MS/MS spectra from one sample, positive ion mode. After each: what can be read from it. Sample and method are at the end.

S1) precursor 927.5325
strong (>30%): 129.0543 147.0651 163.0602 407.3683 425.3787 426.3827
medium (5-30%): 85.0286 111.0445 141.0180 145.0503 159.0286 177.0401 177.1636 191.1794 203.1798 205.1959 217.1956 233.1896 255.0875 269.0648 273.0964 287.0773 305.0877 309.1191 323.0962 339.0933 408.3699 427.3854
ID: Ion C48H79O17+, likely [M+H]+ of C48H78O17; structure open. Likely class: Organooxygen compounds. RT = 5.9 min.
Candidates for C48H78O17 [M+H]+, with the chance of each: CC1OC(OC2C(OC3C(OC4CCC5(C)C(CCC6(C)C5CC=C5C7CC(C)(C)CC(O)C7(C)CCC56C)C4(C)C)OC(C(=O)O)C(O)C3O)OC(CO)C(O)C2O)C(O)C(O)C1O 0.30; none of these 0.70
Fragment ions: 85.0286: C4H5O2+; 111.0445: C6H7O2+; 129.0543: C6H9O3+; 141.0180: C6H5O4+; 145.0503: C6H9O4+; 147.0651: C6H11O4+; 159.0286: C6H7O5+; 163.0602: C6H11O5+; 177.0401: C6H9O6+; 177.1636: C13H21+; 191.1794: C14H23+; 203.1798: C15H23+; 205.1959: C15H25+; 217.1956: C16H25+; 233.1896: C16H25O+; 255.0875: C12H15O6+; 269.0648: C12H13O7+; 273.0964: C12H17O7+; 287.0773: C12H15O8+; 305.0877: C12H17O9+; 309.1191: C12H21O9+; 323.0962: C12H19O10+; 339.0933: C12H19O11+; 407.3683: C30H47+; 425.3787: C30H49O+

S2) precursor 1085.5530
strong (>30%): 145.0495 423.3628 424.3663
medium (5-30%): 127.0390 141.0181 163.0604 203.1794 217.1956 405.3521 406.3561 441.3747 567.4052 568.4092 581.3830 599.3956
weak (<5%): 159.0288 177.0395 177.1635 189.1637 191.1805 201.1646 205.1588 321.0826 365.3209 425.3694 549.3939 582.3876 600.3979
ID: [M+H]+ of C54H84O22; probably CC1=C(O)C(=O)CC(OC2CC(C)(C)CC3C4=CCC5C6(C)CCC(OC7OC(C(=O)O)C(O)C(O)C7OC7OC(CO)C(O)C(O)C7OC7OC(CO)C(O)C(O)C7O)C(C)(CO)C6CCC5(C)C4(C)CCC23C)O1 or a near isomer. Likely class: Prenol lipids. RT = 6.0 min.
Candidates for C54H84O22 [M+H]+, with the chance of each: CC1=C(O)C(=O)CC(OC2CC(C)(C)CC3C4=CCC5C6(C)CCC(OC7OC(C(=O)O)C(O)C(O)C7OC7OC(CO)C(O)C(O)C7OC7OC(CO)C(O)C(O)C7O)C(C)(CO)C6CCC5(C)C4(C)CCC23C)O1 0.70; CC1=C(O)C(=O)CC(OC23CCC(C)(C)CC2C2=CCC4C5(C)CCC(OC6OC(C(=O)O)C(O)C(O)C6OC6OC(CO)C(O)C(O)C6OC6OC(CO)C(O)C(O)C6O)C(C)(CO)C5CCC4(C)C2(C)CC3C)O1 0.07; none of these 0.23
Fragment ions: 127.0390: C6H7O3+; 141.0181: C6H5O4+; 145.0495: C6H9O4+; 159.0288: C6H7O5+; 163.0604: C6H11O5+; 203.1794: C15H23+; 217.1956: C16H25+; 365.3209: C27H41+; 405.3521: C30H45+; 423.3628: C30H47O+; 441.3747: C30H49O2+; 599.3956: C36H55O7+

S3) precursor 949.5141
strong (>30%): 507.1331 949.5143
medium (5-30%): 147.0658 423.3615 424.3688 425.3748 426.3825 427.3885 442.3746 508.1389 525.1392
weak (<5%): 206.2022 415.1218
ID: [M+Na]+ of C48H78O17; probably CC1OC(OC2C(OC3C(OC4CCC5(C)C(CCC6(C)C5CC=C5C7CC(C)(C)CC(O)C7(C)CCC56C)C4(C)C)OC(C(=O)O)C(O)C3O)OC(CO)C(O)C2O)C(O)C(O)C1O or a near isomer. RT = 6.0 min.
Candidates for C48H78O17 [M+Na]+, with the chance of each: CC1OC(OC2C(OC3C(OC4CCC5(C)C(CCC6(C)C5CC=C5C7CC(C)(C)CC(O)C7(C)CCC56C)C4(C)C)OC(C(=O)O)C(O)C3O)OC(CO)C(O)C2O)C(O)C(O)C1O 0.14; none of these 0.86
Fragment ions: 147.0658: C6H11O4+; 415.1218: C16H24NaO11+; 425.3748: C28H50NaO+; 949.5143: C48H78NaO17+ precursor

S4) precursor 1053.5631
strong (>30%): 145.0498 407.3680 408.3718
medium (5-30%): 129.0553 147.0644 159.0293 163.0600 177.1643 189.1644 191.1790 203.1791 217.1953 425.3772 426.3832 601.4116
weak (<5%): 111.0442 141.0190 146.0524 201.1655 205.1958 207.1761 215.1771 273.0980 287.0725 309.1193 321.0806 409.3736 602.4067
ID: [M+H-2H2O]+ of C54H88O22; a weak lead is CC1OC(OC2C(OC3C(OC4CCC5(C)C(CCC6(C)C5CC=C5C7CC(C)(C)CC(O)C7(C)CCC56C)C4(C)C)OC(C(=O)O)C(O)C3O)OC(CO)C(O)C2OC2OC(CO)C(O)C(O)C2O)C(O)C(O)C1O or something close to it. RT = 6.2 min.
Candidates for C54H88O22 [M+H-2H2O]+, with the chance of each: CC1OC(OC2C(OC3C(OC4CCC5(C)C(CCC6(C)C5CC=C5C7CC(C)(C)CC(O)C7(C)CCC56C)C4(C)C)OC(C(=O)O)C(O)C3O)OC(CO)C(O)C2OC2OC(CO)C(O)C(O)C2O)C(O)C(O)C1O 0.08; CC1OC(OC2C(OC3C(OC4CCC5(C)C(CCC6(C)C5CC=C5C7CC(C)(C)CC(OC8OC(CO)C(O)C(O)C8O)C7(C)CCC56C)C4(C)C)OC(C(=O)O)C(O)C3O)OC(CO)C(O)C2O)C(O)C(O)C1O 0.05; none of these 0.87
Fragment ions: 129.0553: C6H9O3+; 145.0498: C6H9O4+; 147.0644: C6H11O4+; 159.0293: C6H7O5+; 163.0600: C6H11O5+; 177.1643: C13H21+; 189.1644: C14H21+; 191.1790: C14H23+; 203.1791: C15H23+; 217.1953: C16H25+; 273.0980: C12H17O7+; 407.3680: C30H47+; 425.3772: C30H49O+; 601.4116: C36H57O7+

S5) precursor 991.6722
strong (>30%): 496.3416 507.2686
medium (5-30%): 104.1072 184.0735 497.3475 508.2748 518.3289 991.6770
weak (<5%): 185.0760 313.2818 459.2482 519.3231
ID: Tentatively the lipid LPC 16:0 (C24H50NO7P, [2M+H]+). This ion alone may not settle the call. RT = 7.0 min.
Fragment ions: 104.1072: C5H14NO+; 184.0735: C5H15NO4P+; 518.3289: C33H44NO4+; 991.6770: C48H101N2O14P2+ precursor

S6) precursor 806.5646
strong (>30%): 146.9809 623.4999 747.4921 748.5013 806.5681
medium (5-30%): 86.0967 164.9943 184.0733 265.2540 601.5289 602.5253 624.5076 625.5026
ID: Tentative composition C44H82NNaO8P+. Likely class: Glycerophospholipids. RT = 7.5 min.
Fragment ions: 86.0967: C5H12N+; 265.2540: C18H33O+; 624.5076: C35H72NNaO4P+; 747.4921: C41H73NaO8P+ loss of C3H9N; 748.5013: C41H74NaO8P+•; 806.5681: C44H82NNaO8P+ precursor

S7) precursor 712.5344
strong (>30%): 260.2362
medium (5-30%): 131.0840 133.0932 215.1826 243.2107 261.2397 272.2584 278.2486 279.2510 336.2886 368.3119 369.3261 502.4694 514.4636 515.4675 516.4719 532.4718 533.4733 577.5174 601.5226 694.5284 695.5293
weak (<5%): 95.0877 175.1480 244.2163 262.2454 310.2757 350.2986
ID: Tentatively the lipid HexCer 34:3;O3 (C40H73NO9, [M+H]+). RT = 8.8 min.
Fragment ions: 175.1480: C13H19+; 243.2107: C18H27+; 272.2584: C16H34NO2+; 278.2486: C18H32NO+; 336.2886: C21H38NO2+; 514.4636: C34H60NO2+; 532.4718: C34H62NO3+; 577.5174: C37H69O4+; 601.5226: C39H69O4+; 694.5284: C40H72NO8+ loss of H2O

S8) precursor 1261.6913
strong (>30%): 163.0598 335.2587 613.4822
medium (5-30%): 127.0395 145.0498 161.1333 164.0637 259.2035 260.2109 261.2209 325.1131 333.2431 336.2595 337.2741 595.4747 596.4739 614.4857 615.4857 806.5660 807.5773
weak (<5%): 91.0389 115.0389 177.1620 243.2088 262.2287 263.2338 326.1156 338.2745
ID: Small ions: 161.1333 C12H17+, 127.0395 C6H7O3+. RT = 9.0 min

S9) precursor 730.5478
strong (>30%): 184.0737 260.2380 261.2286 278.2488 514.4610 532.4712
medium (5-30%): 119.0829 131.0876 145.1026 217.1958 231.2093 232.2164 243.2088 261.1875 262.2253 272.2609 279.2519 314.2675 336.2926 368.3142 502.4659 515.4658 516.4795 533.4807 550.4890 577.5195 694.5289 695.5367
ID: Precursor loses 2 H2O to 694.5289. RT = 9.0 min

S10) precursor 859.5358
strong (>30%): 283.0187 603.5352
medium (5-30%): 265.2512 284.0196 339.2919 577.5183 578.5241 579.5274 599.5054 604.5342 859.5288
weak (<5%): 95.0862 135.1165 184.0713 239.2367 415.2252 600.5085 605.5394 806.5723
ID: Tentative composition C43H81NaO13P+. RT = 9.4 min.
Fragment ions: 265.2512: C16H34NaO+; 283.0187: C6H13NaO9P+; 599.5054: C39H67O4+; 859.5288: C43H81NaO13P+ precursor

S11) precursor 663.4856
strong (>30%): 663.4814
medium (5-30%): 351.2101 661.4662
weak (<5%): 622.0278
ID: Tentative composition C37H68NaO8+. A better scan would help confirm this. RT = 9.4 min

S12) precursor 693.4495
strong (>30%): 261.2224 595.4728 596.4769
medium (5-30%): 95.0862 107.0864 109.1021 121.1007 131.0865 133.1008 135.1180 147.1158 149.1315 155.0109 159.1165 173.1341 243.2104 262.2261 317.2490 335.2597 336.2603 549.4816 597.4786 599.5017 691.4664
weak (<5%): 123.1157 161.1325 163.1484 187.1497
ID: Likely the lipid PA 36:6 (C39H65O8P, [M+H]+). RT = 10.6 min.
Fragment ions: 95.0862: C7H11+; 107.0864: C8H11+; 109.1021: C8H13+; 121.1007: C9H13+; 131.0865: C10H11+; 133.1008: C10H13+; 135.1180: C10H15+; 155.0109: C3H8O5P+; 159.1165: C12H15+; 161.1325: C12H17+; 243.2104: C18H27+; 261.2224: C18H29O+; 317.2490: C21H33O2+; 335.2597: C21H35O3+; 595.4728: C39H63O4+ loss of H3PO4

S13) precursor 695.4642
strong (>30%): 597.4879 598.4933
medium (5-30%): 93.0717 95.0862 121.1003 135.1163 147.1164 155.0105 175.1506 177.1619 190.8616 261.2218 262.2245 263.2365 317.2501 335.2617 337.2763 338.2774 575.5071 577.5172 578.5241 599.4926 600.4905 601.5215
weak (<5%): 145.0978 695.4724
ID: Likely the lipid PA 36:5 (C39H67O8P, [M+H]+). This ion alone may not settle the call. RT = 11.7 min.
Fragment ions: 95.0862: C7H11+; 135.1163: C10H15+; 147.1164: C11H15+; 155.0105: C3H8O5P+; 261.2218: C18H29O+; 263.2365: C18H31O+; 575.5071: C37H67O4+; 597.4879: C39H65O4+ loss of H3PO4; 598.4933: C39H66O4+•; 695.4724: C39H68O8P+ precursor

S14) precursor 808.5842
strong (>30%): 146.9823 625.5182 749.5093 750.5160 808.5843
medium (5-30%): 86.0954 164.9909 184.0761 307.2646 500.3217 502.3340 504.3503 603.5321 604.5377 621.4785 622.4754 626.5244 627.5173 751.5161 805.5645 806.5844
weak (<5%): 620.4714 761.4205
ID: Composition C44H84NNaO8P+; not identified further. Likely class: Glycerophospholipids. RT = 11.7 min.
Fragment ions: 146.9823: C2H5NaO4P+; 184.0761: C12H10NO+; 307.2646: C20H35O2+; 603.5321: C37H72NaO4+; 749.5093: C41H75NaO8P+ loss of C3H9N; 750.5160: C41H76NaO8P+•; 808.5843: C44H84NNaO8P+ precursor

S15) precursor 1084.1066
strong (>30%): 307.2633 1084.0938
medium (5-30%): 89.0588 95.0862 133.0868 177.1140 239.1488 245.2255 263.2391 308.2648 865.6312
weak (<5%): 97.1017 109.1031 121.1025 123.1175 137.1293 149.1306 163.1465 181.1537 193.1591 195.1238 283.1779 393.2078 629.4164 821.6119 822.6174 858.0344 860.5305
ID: Small ions: 133.0868 C6H13O3+, 95.0862 C7H11+. RT = 11.9 min

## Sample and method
Source given for the study: food metagenome
Mass spectrometer: maXis
Study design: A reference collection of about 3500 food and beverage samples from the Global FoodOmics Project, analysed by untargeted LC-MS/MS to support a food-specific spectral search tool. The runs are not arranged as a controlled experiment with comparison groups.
Material: food and beverage
Extract: ethanol
Method: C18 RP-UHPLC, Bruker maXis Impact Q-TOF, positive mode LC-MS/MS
Study: Global Foodomics dataset 3500
